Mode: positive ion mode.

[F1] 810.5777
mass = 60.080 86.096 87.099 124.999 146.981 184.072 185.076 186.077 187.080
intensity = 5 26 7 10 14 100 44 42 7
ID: Small ions: 86.096 C5H12N+, 60.080 C3H10N+. No formula scored well. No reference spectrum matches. Elutes at 17.3 min.

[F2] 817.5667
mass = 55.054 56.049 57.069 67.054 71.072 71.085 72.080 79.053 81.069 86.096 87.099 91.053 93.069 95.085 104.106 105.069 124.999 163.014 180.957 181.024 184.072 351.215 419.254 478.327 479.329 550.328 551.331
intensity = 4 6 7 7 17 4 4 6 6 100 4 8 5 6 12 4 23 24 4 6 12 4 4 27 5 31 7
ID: Small ions: 104.106 C5H14NO+, 95.085 C7H11+, 91.053 C7H7+, 86.096 C5H12N+, 81.069 C6H9+, 79.053 C6H7+, 67.054 C5H7+, 57.069 C4H9+, 56.049 C3H6N+. No formula scored well. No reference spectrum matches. Elutes at 17.3 min.

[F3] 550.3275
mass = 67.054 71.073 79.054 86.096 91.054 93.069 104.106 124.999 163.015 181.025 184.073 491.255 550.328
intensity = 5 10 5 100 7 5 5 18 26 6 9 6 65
ion = [C5H7+] - [C6H7+] [C5H12N+] [C7H7+] [C7H9+] [C5H14NO+] [C2H6O4P+] [C5H8O4P+] [C5H10O5P+] [C5H15NO4P+] - [precursor]
ID: Ion formula probably C30H49NO6P+. Confidence 0.64. Elutes at 17.4 min.
Structure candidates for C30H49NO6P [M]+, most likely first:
  CCC=CCC=CCC=CCC=CCC=CCC=CCCC(=O)OCC1COP(=O)(OCC[N+](C)(C)C)O1 (in silico) 9%
  something else 91%

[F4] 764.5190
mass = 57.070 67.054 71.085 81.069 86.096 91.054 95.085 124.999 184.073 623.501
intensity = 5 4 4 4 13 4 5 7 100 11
ion = [C4H9+] [C5H7+] [C5H11+] [C6H9+] [C5H12N+] [C7H7+] [C7H11+] [C2H6O4P+] [C5H15NO4P+] -
ID: Ion formula probably C43H75NO8P+. Confidence 0.76. Elutes at 17.4 min.

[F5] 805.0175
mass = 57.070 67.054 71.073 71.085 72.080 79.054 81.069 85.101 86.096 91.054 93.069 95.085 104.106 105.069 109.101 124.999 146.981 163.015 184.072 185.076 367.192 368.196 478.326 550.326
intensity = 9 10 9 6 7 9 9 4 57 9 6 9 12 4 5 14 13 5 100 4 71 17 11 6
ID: Small ions: 104.106 C5H14NO+, 95.085 C7H11+, 93.069 C7H9+, 91.054 C7H7+, 86.096 C5H12N+, 81.069 C6H9+, 79.054 C6H7+, 72.080 C4H10N+, 71.085 C5H11+, 67.054 C5H7+, 57.070 C4H9+. No formula scored well. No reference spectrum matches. Elutes at 17.4 min.

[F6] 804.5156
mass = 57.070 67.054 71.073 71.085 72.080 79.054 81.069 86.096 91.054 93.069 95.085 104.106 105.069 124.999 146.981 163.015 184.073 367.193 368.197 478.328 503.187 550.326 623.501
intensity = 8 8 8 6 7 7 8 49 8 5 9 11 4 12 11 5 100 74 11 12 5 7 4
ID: Small ions: 104.106 C5H14NO+, 95.085 C7H11+, 91.054 C7H7+, 86.096 C5H12N+, 81.069 C6H9+, 79.054 C6H7+, 72.080 C4H10N+, 71.085 C5H11+, 67.054 C5H7+, 57.070 C4H9+. No formula scored well. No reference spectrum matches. Elutes at 17.4 min.

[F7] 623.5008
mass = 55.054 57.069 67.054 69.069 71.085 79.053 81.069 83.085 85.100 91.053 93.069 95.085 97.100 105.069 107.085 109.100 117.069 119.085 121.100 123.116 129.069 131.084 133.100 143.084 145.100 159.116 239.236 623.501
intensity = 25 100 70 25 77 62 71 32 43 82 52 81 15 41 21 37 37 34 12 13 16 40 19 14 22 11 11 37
ion = [C4H7+] [C4H9+] [C5H7+] [C5H9+] [C5H11+] [C6H7+] [C6H9+] [C6H11+] [C6H13+] [C7H7+] [C7H9+] [C7H11+] [C7H13+] [C8H9+] [C8H11+] [C8H13+] [C9H9+] [C9H11+] [C9H13+] [C9H15+] [C10H9+] [C10H11+] [C10H13+] [C11H11+] [C11H13+] [C12H15+] [C16H31O+] [precursor]
ID: Ion formula probably C41H67O4+. Elutes at 17.4 min.

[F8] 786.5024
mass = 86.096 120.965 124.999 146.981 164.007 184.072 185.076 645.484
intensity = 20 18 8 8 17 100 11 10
ion = [C5H12N+] - - [C2H5NaO4P+] [C2H8NNaO4P+] - - [C39H68NO4P+•]
ID: Ion formula probably C43H74NNaO8P+. Class: Glycerophospholipids. Confidence 0.77. Elutes at 17.4 min.

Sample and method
Species: Homo sapiens
Acquired on: Orbitrap Fusion Lumos
Group: suite 1 material A
Method: C18 HSS T3, positive mode
Extract: cold ethanol protein precipitation
Material: plasma (NIST RM 8231 suite)
Data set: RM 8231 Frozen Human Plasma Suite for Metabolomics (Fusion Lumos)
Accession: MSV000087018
